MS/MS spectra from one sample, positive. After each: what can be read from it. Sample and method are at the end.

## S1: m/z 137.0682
strong (>30%): 110.072 109.076 96.068 96.056 95.060 [C5H7N2+] 68.050 [C4H6N+]
medium (5-30%): 137.071 121.112 111.968 108.056 107.073 97.040 96.045 [C5H6NO+] 93.045 91.054 83.060 [C4H7N2+] 81.070 81.045 [C4H5N2+] 70.065 [C4H8N+] 69.045 [C3H5N2+] 56.050 [C3H6N+] 55.935 55.042 54.034 [C3H4N+]
weak (<5%): 116.017 67.029 [C3H3N2+] 55.063 55.029 [C2H3N2+]
What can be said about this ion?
[M+Na]+ of C5H10N2O; best candidate, uncertain: 1,3-Dimethyl-2-imidazolidinone, CN1CCN(C)C1=O. Another ion of the same compound would help confirm this. Confidence 0.63. Eluted at 8.3 min.

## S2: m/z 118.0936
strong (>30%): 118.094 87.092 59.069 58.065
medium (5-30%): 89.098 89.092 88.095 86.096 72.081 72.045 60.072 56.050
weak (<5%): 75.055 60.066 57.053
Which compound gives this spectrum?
Formula: undetermined. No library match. Eluted at 8.4 min.

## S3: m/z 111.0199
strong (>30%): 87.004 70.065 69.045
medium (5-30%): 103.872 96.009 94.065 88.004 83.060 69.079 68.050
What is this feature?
Formula: undetermined. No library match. Eluted at 8.4 min.

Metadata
Source: Equus quagga boehmi
Acquired on: Q Exactive
Preparation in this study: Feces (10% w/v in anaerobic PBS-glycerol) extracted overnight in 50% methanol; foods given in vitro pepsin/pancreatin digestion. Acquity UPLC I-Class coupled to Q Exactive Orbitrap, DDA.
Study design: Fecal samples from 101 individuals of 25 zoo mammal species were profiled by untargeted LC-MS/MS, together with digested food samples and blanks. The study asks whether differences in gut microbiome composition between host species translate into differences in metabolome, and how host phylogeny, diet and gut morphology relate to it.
This injection: material: feces; method: LC-MS/MS, Q Exactive, DDA; extract: 50% methanol
Title: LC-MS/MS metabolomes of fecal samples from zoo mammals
